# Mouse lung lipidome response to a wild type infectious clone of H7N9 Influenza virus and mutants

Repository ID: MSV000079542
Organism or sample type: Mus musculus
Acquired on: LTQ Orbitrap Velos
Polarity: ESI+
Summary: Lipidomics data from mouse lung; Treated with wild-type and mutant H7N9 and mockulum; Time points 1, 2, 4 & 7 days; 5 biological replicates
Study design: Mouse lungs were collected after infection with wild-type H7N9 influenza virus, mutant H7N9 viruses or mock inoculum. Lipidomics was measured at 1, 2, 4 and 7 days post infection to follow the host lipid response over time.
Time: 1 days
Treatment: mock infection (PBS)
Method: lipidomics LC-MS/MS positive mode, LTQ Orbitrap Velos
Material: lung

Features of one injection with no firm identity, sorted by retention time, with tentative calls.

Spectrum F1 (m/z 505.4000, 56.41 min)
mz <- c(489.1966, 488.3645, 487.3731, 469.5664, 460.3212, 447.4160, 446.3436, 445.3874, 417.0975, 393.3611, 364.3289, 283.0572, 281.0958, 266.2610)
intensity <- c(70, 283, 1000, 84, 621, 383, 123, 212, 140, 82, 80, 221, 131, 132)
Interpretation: Best ion formula, uncertain: C30H53N2O4+. This scan alone may not settle the call.

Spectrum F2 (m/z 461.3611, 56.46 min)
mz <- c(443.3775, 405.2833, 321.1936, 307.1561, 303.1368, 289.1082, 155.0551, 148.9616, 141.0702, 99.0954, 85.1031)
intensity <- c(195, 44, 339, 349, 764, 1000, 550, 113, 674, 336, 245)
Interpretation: The ion is C29H49O4+. This scan alone may not settle the call. Much of the strong signal is not assigned to this ion.

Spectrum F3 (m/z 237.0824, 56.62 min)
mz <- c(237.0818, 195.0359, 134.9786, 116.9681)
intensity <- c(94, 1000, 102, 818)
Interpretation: Probably not a sample metabolite as such: calcium adduct ion, CaC8H21O3S+. Estimated probability 0.93.

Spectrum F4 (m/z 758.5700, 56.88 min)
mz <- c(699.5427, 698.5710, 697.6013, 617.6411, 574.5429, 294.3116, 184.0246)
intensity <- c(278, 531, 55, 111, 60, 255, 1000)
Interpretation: Tentatively the lipid PC O-32:0;O (C40H82NO8P, [M+Na]+). Another ion of the same compound would help confirm this. Estimated probability 0.57.
Annotated peaks: 184.0246 = C7H6NO5+; 698.5710 = C37H81NO8P+ loss of C3HNa

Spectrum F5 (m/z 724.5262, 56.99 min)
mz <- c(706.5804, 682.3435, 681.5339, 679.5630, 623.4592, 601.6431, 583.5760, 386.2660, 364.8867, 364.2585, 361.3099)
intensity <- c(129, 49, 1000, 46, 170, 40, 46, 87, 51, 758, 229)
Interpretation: Best ion formula, uncertain: C41H75NO7P+.

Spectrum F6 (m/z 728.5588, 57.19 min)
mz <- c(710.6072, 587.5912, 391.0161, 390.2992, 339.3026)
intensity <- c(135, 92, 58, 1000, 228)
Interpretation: Tentatively the lipid PE 36:1 (C41H80NO8P, [M+H-H2O]+). This scan alone may not settle the call. Estimated probability 0.67.
Annotated peaks: 390.2992 = C24H40NO3+

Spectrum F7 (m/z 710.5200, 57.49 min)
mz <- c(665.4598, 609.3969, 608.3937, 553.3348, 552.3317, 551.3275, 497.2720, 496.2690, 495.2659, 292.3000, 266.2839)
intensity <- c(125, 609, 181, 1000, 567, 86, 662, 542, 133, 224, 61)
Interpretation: Tentative formulas, best first: C40H72NO9+, score 0.38.

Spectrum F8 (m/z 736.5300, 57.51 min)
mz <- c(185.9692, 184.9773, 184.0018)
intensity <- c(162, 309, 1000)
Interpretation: Best ion formula, uncertain: C42H75NO7P+. This scan alone may not settle the call.

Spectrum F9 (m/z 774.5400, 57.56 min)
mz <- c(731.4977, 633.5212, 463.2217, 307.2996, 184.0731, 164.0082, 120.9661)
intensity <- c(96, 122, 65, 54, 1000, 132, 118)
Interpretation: Best ion formula, uncertain: C43H78NNaO7P+. The call may need more than this one scan. Estimated probability 0.50.
Annotated peaks: 164.0082 = C2H8NNaO4P+; 307.2996 = C21H39O+; 463.2217 = C23H37NaO6P+; 633.5212 = C41H70NaO3+; 731.4977 = C41H73NaO7P+ loss of C2H5N

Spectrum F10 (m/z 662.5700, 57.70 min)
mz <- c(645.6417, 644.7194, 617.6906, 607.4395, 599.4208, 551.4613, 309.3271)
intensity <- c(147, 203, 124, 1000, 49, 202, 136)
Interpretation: The ion is C41H76NO5+. This scan alone may not settle the call. Much of the strong signal is not assigned to this ion.

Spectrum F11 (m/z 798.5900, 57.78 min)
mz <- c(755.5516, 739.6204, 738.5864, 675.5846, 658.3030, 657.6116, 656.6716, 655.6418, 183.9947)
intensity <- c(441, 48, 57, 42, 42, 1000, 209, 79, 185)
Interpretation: Best ion formula, uncertain: C45H83NO8P+. What was isolated is the M+2 isotope of that ion. Estimated probability 0.62.

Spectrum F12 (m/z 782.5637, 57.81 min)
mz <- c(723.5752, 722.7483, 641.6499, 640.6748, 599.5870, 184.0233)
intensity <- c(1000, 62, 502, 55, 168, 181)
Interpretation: Best ion formula, uncertain: C42H82NNaO8P+. This scan alone may not settle the call.

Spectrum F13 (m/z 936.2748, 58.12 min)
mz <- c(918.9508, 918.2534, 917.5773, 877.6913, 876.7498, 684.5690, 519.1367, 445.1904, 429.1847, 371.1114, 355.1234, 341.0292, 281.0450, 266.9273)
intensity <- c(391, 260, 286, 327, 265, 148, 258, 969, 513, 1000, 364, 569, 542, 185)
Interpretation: Best ion formula, uncertain: C42H50NO23+. Estimated probability 0.54.
Annotated peaks: 281.0450 = C16H9O5+; 341.0292 = C17H9O8+; 355.1234 = C13H23O11+; 371.1114 = C20H19O7+; 429.1847 = C31H25O2+; 445.1904 = C17H33O13+

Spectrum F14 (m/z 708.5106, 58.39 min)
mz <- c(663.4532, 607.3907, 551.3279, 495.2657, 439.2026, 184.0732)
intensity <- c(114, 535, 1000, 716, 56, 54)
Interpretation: Tentative formulas, best first: C44H71NO4P+, score 0.13. Mass differences fit C2H7N to 663.4532.

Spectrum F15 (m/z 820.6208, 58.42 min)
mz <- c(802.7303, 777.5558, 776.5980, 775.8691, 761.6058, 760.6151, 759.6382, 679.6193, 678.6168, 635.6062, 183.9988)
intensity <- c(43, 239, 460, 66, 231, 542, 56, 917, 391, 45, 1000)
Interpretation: Best ion formula, uncertain: C48H87NO7P+. This scan alone may not settle the call. Estimated probability 0.69.
Annotated peaks: 760.6151 = C47H85O5P+•; 761.6058 = C46H84NO5P+•; 776.5980 = C46H83NO6P+ loss of C2H4O
